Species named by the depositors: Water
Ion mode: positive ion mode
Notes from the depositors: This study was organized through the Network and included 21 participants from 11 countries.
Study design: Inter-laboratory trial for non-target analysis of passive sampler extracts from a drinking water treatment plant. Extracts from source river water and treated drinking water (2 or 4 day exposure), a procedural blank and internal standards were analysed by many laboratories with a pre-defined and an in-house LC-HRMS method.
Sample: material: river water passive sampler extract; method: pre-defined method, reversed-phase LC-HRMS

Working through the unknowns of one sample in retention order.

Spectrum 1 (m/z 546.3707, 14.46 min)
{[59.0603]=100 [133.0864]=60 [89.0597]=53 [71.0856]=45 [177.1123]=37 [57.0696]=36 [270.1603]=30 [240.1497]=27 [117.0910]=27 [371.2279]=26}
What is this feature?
Small ions: 117.0910 C6H13O2+, 89.0597 C4H9O2+, 71.0856 C5H11+, 59.0603 C2H7N2+, 57.0696 C4H9+. Commonly read as 89.0597 (polyethylene glycol unit), though other structures fit.

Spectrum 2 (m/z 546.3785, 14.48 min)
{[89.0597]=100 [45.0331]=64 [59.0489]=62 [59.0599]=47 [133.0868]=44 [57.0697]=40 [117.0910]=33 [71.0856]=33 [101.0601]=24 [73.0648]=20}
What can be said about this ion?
Small ions: 117.0910 C6H13O2+, 101.0601 C5H9O2+, 89.0597 C4H9O2+, 73.0648 C4H9O+, 71.0856 C5H11+, 59.0489 C3H7O+, 57.0697 C4H9+, 45.0331 C2H5O+. Commonly read as 89.0597 (polyethylene glycol unit), though other structures fit.

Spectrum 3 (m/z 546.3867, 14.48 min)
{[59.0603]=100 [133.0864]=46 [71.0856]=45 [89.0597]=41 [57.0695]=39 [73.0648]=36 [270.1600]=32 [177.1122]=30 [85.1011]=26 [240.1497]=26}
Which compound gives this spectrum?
Likely formula C25H52O11 ([M+NH4]+, ion C25H56NO11+).
Peak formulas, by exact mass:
- 177.1122 = C8H17O4+
- 89.0597 = C4H9O2+
- 85.1011 = C6H13+
- 73.0648 = C4H9O+
- 71.0856 = C5H11+
- 57.0695 = C4H9+
Ranked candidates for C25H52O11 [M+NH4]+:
- CCCCCOCCOCCOCCOCCOCCOCCOCCOCCOCCOCCO (8%)
- CCC(C)COCCOCCOCCOCCOCCOCCOCCOCCOCCOCCO (6%)
- none of these (86%)

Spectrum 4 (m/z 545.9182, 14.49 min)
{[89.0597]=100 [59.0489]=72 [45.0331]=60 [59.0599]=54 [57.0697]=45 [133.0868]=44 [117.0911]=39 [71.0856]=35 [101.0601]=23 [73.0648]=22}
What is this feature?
Small ions: 117.0911 C6H13O2+, 101.0601 C5H9O2+, 89.0597 C4H9O2+, 73.0648 C4H9O+, 71.0856 C5H11+, 59.0489 C3H7O+, 57.0697 C4H9+, 45.0331 C2H5O+. Commonly read as 89.0597 (polyethylene glycol unit), though other structures fit.

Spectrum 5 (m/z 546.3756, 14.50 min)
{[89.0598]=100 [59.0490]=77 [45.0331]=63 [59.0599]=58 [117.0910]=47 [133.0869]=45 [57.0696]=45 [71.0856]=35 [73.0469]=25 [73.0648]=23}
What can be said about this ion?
Small ions: 117.0910 C6H13O2+, 89.0598 C4H9O2+, 73.0648 C4H9O+, 71.0856 C5H11+, 59.0490 C3H7O+, 57.0696 C4H9+, 45.0331 C2H5O+. Commonly read as 89.0598 (polyethylene glycol unit), though other structures fit.

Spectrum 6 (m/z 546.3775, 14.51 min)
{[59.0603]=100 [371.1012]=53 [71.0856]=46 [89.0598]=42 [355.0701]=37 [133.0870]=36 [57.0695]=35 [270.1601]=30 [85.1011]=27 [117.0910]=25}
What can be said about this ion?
Small ions: 117.0910 C6H13O2+, 89.0598 C4H9O2+, 85.1011 C6H13+, 71.0856 C5H11+, 59.0603 C2H7N2+, 57.0695 C4H9+. Commonly read as 89.0598 (polyethylene glycol unit), though other structures fit.

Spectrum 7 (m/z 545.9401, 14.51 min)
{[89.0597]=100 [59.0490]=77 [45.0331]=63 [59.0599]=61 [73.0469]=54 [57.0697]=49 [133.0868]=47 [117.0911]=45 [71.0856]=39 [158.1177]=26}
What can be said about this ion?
Small ions: 158.1177 C8H16NO2+, 117.0911 C6H13O2+, 89.0597 C4H9O2+, 71.0856 C5H11+, 59.0490 C3H7O+, 57.0697 C4H9+, 45.0331 C2H5O+. Commonly read as 89.0597 (polyethylene glycol unit), though other structures fit.

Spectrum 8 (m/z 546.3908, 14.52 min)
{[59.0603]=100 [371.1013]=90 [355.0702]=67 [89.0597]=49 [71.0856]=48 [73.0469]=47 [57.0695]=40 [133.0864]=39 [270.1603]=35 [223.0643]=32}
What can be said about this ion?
Small ions: 89.0597 C4H9O2+, 71.0856 C5H11+, 59.0603 C2H7N2+, 57.0695 C4H9+. Commonly read as 89.0597 (polyethylene glycol unit), though other structures fit.

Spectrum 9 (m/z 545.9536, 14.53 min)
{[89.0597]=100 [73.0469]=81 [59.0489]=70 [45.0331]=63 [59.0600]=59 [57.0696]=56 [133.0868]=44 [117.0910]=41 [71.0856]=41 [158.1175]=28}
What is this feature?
Small ions: 158.1175 C8H16NO2+, 117.0910 C6H13O2+, 89.0597 C4H9O2+, 71.0856 C5H11+, 59.0600 C2H7N2+, 59.0489 C3H7O+, 57.0696 C4H9+, 45.0331 C2H5O+. Commonly read as 89.0597 (polyethylene glycol unit), though other structures fit.

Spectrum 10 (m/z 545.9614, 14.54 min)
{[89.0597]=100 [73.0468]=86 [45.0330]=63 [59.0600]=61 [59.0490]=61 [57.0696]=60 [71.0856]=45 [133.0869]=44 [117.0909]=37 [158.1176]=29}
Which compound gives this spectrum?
Small ions: 158.1176 C8H16NO2+, 117.0909 C6H13O2+, 89.0597 C4H9O2+, 71.0856 C5H11+, 59.0600 C2H7N2+, 59.0490 C3H7O+, 57.0696 C4H9+. Commonly read as 89.0597 (polyethylene glycol unit), though other structures fit.

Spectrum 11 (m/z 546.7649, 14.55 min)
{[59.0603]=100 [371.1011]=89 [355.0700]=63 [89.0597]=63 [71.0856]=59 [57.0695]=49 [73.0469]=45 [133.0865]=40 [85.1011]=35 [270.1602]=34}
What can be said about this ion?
Small ions: 89.0597 C4H9O2+, 85.1011 C6H13+, 71.0856 C5H11+, 59.0603 C2H7N2+, 57.0695 C4H9+. Commonly read as 89.0597 (polyethylene glycol unit), though other structures fit.

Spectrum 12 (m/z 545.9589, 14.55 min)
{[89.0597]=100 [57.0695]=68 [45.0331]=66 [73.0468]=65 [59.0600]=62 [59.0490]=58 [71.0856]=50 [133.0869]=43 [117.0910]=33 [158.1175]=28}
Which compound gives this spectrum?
Small ions: 158.1175 C8H16NO2+, 117.0910 C6H13O2+, 89.0597 C4H9O2+, 71.0856 C5H11+, 59.0600 C2H7N2+, 59.0490 C3H7O+, 57.0695 C4H9+, 45.0331 C2H5O+. Commonly read as 89.0597 (polyethylene glycol unit), though other structures fit.

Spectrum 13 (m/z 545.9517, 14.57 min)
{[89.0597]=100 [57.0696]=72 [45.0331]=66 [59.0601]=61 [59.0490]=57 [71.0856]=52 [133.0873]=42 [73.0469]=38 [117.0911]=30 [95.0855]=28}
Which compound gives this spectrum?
Small ions: 117.0911 C6H13O2+, 95.0855 C7H11+, 89.0597 C4H9O2+, 71.0856 C5H11+, 59.0601 C2H7N2+, 59.0490 C3H7O+, 57.0696 C4H9+, 45.0331 C2H5O+. Commonly read as 89.0597 (polyethylene glycol unit), though other structures fit.

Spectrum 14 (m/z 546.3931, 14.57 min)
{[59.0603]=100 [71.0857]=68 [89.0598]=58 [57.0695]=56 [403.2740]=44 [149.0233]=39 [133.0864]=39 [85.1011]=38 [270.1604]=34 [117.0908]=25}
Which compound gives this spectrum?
Small ions: 117.0908 C6H13O2+, 89.0598 C4H9O2+, 85.1011 C6H13+, 71.0857 C5H11+, 59.0603 C2H7N2+, 57.0695 C4H9+. Commonly read as 89.0598 (polyethylene glycol unit), though other structures fit.

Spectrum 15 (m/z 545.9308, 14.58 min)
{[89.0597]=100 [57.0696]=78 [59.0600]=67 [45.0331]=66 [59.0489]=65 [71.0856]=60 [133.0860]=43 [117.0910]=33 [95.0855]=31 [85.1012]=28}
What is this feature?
Small ions: 117.0910 C6H13O2+, 95.0855 C7H11+, 89.0597 C4H9O2+, 85.1012 C6H13+, 71.0856 C5H11+, 59.0600 C2H7N2+, 59.0489 C3H7O+, 57.0696 C4H9+, 45.0331 C2H5O+. Commonly read as 89.0597 (polyethylene glycol unit), though other structures fit.

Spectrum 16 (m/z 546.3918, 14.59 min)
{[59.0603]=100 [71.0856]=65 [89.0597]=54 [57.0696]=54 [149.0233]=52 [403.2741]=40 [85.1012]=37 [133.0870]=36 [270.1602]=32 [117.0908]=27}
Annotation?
Small ions: 117.0908 C6H13O2+, 89.0597 C4H9O2+, 85.1012 C6H13+, 71.0856 C5H11+, 59.0603 C2H7N2+, 57.0696 C4H9+. Commonly read as 89.0597 (polyethylene glycol unit), though other structures fit.

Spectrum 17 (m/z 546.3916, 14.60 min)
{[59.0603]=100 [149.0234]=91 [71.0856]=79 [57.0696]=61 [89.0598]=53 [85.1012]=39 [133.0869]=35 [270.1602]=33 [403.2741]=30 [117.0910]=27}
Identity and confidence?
Small ions: 117.0910 C6H13O2+, 89.0598 C4H9O2+, 85.1012 C6H13+, 71.0856 C5H11+, 59.0603 C2H7N2+, 57.0696 C4H9+. Commonly read as 89.0598 (polyethylene glycol unit), though other structures fit.

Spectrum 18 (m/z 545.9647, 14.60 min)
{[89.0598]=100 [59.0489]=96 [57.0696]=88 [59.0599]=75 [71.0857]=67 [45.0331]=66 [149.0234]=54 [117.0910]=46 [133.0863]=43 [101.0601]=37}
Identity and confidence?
Small ions: 117.0910 C6H13O2+, 101.0601 C5H9O2+, 89.0598 C4H9O2+, 71.0857 C5H11+, 59.0489 C3H7O+, 57.0696 C4H9+, 45.0331 C2H5O+. Commonly read as 89.0598 (polyethylene glycol unit), though other structures fit.

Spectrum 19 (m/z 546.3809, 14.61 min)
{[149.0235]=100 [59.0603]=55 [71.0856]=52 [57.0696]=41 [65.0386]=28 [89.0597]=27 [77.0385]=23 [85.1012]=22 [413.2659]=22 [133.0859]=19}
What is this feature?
Small ions: 89.0597 C4H9O2+, 85.1012 C6H13+, 77.0385 C6H5+, 71.0856 C5H11+, 65.0386 C5H5+, 59.0603 C2H7N2+, 57.0696 C4H9+. Commonly read as 89.0597 (polyethylene glycol unit), though other structures fit.

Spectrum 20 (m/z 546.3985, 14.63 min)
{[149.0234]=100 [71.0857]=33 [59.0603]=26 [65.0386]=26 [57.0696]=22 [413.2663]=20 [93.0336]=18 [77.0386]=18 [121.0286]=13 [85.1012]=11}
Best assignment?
Small ions: 93.0336 C6H5O+, 85.1012 C6H13+, 77.0386 C6H5+, 71.0857 C5H11+, 65.0386 C5H5+, 59.0603 C2H7N2+, 57.0696 C4H9+.

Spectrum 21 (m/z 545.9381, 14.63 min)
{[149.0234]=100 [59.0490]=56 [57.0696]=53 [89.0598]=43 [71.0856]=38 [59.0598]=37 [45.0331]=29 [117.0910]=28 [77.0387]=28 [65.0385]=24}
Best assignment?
Small ions: 117.0910 C6H13O2+, 89.0598 C4H9O2+, 77.0387 C6H5+, 71.0856 C5H11+, 65.0385 C5H5+, 59.0490 C3H7O+, 57.0696 C4H9+, 45.0331 C2H5O+. Commonly read as 89.0598 (polyethylene glycol unit), though other structures fit.

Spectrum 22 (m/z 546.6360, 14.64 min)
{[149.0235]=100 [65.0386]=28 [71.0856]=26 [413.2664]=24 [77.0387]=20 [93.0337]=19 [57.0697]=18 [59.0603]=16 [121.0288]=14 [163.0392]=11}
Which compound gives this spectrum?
Small ions: 93.0337 C6H5O+, 77.0387 C6H5+, 71.0856 C5H11+, 65.0386 C5H5+, 59.0603 C2H7N2+, 57.0697 C4H9+.

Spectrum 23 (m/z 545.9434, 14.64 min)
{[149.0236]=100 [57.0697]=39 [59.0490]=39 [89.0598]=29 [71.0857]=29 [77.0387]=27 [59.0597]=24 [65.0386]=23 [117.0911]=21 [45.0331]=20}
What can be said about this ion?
Small ions: 117.0911 C6H13O2+, 89.0598 C4H9O2+, 77.0387 C6H5+, 71.0857 C5H11+, 65.0386 C5H5+, 59.0490 C3H7O+, 57.0697 C4H9+, 45.0331 C2H5O+. Commonly read as 89.0598 (polyethylene glycol unit), though other structures fit.

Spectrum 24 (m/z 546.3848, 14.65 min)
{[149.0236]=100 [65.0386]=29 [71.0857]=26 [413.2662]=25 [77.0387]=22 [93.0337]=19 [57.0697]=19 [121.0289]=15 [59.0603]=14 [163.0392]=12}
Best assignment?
Tentative composition C25H56NO11+. This scan alone may not settle the call.
Peak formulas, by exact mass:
- 163.0392 = C9H7O3+
- 149.0236 = C8H5O3+
- 121.0289 = C7H5O2+
- 93.0337 = C6H5O+
- 77.0387 = C6H5+
- 71.0857 = C5H11+
- 65.0386 = C5H5+
- 57.0697 = C4H9+

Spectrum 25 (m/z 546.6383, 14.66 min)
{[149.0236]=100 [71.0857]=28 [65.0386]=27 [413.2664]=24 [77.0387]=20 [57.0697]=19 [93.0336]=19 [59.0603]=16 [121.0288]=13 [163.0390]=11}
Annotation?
Small ions: 93.0336 C6H5O+, 77.0387 C6H5+, 71.0857 C5H11+, 65.0386 C5H5+, 59.0603 C2H7N2+, 57.0697 C4H9+.

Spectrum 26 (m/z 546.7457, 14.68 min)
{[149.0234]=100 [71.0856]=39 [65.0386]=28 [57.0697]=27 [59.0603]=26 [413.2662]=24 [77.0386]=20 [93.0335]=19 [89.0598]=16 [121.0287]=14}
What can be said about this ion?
Small ions: 93.0335 C6H5O+, 89.0598 C4H9O2+, 77.0386 C6H5+, 71.0856 C5H11+, 65.0386 C5H5+, 59.0603 C2H7N2+, 57.0697 C4H9+. Commonly read as 89.0598 (polyethylene glycol unit), though other structures fit.

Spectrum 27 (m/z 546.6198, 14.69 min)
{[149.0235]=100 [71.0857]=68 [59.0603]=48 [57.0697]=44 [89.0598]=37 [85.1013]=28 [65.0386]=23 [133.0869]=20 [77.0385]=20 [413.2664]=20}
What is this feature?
Small ions: 89.0598 C4H9O2+, 85.1013 C6H13+, 77.0385 C6H5+, 71.0857 C5H11+, 65.0386 C5H5+, 59.0603 C2H7N2+, 57.0697 C4H9+. Commonly read as 89.0598 (polyethylene glycol unit), though other structures fit.

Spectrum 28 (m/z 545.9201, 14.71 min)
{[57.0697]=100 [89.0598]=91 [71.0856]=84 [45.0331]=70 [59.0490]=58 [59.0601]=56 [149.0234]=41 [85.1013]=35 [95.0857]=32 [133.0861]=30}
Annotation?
Small ions: 95.0857 C7H11+, 89.0598 C4H9O2+, 85.1013 C6H13+, 71.0856 C5H11+, 59.0601 C2H7N2+, 59.0490 C3H7O+, 57.0697 C4H9+, 45.0331 C2H5O+. Commonly read as 89.0598 (polyethylene glycol unit), though other structures fit.

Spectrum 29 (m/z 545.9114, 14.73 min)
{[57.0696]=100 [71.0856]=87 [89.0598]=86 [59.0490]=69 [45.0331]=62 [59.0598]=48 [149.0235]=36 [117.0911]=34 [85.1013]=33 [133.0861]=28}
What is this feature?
Small ions: 117.0911 C6H13O2+, 89.0598 C4H9O2+, 85.1013 C6H13+, 71.0856 C5H11+, 59.0490 C3H7O+, 57.0696 C4H9+, 45.0331 C2H5O+. Commonly read as 89.0598 (polyethylene glycol unit), though other structures fit.

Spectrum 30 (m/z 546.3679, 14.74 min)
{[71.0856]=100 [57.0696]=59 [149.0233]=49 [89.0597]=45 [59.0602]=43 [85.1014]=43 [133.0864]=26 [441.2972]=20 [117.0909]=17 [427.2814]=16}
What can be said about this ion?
Tentative composition C25H56NO9S+. The call may need more than this one scan.
Peak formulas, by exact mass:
- 149.0233 = C8H5O3+
- 117.0909 = C6H13O2+
- 89.0597 = C4H9O2+
- 85.1014 = C6H13+
- 71.0856 = C5H11+
- 57.0696 = C4H9+
Ranked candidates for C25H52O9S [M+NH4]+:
- CCCCCCCCCCCCCCCOCCOCCOCCOCCOCCOS(=O)(=O)O (37%)
- none of these (63%)

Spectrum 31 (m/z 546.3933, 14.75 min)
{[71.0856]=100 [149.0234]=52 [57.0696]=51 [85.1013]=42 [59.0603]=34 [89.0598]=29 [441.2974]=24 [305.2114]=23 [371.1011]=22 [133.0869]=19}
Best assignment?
Small ions: 89.0598 C4H9O2+, 85.1013 C6H13+, 71.0856 C5H11+, 59.0603 C2H7N2+, 57.0696 C4H9+. Commonly read as 89.0598 (polyethylene glycol unit), though other structures fit.

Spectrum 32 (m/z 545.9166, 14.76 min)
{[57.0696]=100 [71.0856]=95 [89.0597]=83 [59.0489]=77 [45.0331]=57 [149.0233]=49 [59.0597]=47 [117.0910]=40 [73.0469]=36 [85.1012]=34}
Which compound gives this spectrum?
Small ions: 117.0910 C6H13O2+, 89.0597 C4H9O2+, 85.1012 C6H13+, 71.0856 C5H11+, 59.0489 C3H7O+, 57.0696 C4H9+, 45.0331 C2H5O+. Commonly read as 89.0597 (polyethylene glycol unit), though other structures fit.

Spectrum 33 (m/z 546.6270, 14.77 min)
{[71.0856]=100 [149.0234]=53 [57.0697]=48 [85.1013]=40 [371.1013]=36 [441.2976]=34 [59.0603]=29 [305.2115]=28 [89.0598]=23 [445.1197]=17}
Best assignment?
Small ions: 89.0598 C4H9O2+, 85.1013 C6H13+, 71.0856 C5H11+, 59.0603 C2H7N2+, 57.0697 C4H9+. Commonly read as 89.0598 (polyethylene glycol unit), though other structures fit.

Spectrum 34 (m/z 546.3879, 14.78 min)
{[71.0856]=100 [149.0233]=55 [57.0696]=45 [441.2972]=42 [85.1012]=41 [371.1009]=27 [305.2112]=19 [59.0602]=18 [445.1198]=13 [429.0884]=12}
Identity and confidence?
Small ions: 85.1012 C6H13+, 71.0856 C5H11+, 59.0602 C2H7N2+, 57.0696 C4H9+.
